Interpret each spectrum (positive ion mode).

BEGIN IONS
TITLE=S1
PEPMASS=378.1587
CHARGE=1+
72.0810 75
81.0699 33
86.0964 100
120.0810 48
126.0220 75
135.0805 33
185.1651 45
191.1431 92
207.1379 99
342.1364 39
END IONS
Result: Tentative composition C16H28NO7S+. RT = 172 s.
Annotated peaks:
  72.0810 = C4H10N+
  81.0699 = C6H9+
  86.0964 = C5H12N+
  120.0810 = C8H10N+
  126.0220 = C2H8NO3S+
  135.0805 = C9H11O+
  191.1431 = C13H19O+
  207.1379 = C13H19O2+
  342.1364 = C16H24NO5S+

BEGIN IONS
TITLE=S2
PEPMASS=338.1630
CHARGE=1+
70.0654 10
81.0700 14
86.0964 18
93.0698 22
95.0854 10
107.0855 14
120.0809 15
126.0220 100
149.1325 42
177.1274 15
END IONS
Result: Low-mass fragments fit 149.1325 C11H17+, 120.0809 C8H10N+, 107.0855 C8H11+, 95.0854 C7H11+, 93.0698 C7H9+, 86.0964 C5H12N+, 81.0700 C6H9+, 70.0654 C4H8N+. Often a marker: 120.0809 (phenylalanine immonium), 86.0964 (leucine or isoleucine immonium); isomers are possible. Ranked ion formulas (unconfirmed): C14H28NO6S+ (96% of fragment height); C17H25ClN3O2+ (96% of fragment height). RT = 157 s

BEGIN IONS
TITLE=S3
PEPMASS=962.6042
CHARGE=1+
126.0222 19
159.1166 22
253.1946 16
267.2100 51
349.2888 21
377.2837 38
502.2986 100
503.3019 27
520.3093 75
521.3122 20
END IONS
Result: Low-mass fragments fit 159.1166 C12H15+. RT = 246 s

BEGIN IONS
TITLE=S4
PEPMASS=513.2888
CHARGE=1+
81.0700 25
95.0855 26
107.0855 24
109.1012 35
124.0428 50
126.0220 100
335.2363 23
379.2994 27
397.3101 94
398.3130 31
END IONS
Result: Ion formula C27H45O7S+; adduct and structure open. Another ion of the same compound would help confirm this. RT = 222 s.
Annotated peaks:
  81.0700 = C6H9+
  95.0855 = C7H11+
  107.0855 = C8H11+
  109.1012 = C8H13+
  335.2363 = C24H31O+

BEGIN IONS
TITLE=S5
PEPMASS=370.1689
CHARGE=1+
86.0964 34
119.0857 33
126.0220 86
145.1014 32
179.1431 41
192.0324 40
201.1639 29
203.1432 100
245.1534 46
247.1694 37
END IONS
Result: Low-mass fragments fit 145.1014 C11H13+, 119.0857 C9H11+, 86.0964 C5H12N+. Often a marker: 86.0964 (leucine or isoleucine immonium); isomers are possible. Ranked ion formulas (unconfirmed): C18H28NO5S+ (100% of fragment height). RT = 169 s

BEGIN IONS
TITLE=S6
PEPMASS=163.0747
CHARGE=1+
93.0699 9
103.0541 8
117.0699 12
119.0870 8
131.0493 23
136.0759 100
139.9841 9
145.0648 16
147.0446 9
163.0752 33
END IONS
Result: Ion formula C10H11O2+; adduct and structure open. Some main peaks are unassigned, so the spectrum may be mixed. RT = 171 s

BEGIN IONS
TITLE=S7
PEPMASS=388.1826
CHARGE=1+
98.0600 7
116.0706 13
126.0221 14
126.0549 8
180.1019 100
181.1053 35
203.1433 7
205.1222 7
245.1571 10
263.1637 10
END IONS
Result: C18H27N3NaO5+; most likely C18H27N3O5 as [M+Na]+. No structure assigned. Another ion of the same compound would help confirm this. RT = 165 s.
Annotated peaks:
  98.0600 = C5H8NO+
  116.0706 = C5H10NO2+
  126.0549 = C6H8NO2+
  180.1019 = C10H14NO2+
  203.1433 = C14H19O+
  205.1222 = C13H17O2+

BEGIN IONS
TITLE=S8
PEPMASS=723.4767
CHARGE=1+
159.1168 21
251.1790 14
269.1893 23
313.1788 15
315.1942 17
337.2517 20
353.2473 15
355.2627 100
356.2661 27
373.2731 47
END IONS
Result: Low-mass fragments fit 159.1168 C12H15+. RT = 242 s

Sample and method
Species: Mus musculus
Instrument: Q-Exactive
Study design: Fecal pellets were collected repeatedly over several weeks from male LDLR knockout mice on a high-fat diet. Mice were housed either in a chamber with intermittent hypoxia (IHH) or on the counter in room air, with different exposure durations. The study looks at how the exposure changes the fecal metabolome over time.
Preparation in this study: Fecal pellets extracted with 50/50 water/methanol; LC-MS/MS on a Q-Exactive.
Sample: genotype: LDLR knockout; treatment: intermittent hypoxia (IHH); material: feces; medium: high-fat diet; cage: 9; latitude and longitude as deposited: 32.84 N, 117.26 W; dose: 4 weeks; extract: 50/50 water/methanol; setting: In chamber; time: collection 5
Project: Mouse Fecal Metabolites
Repository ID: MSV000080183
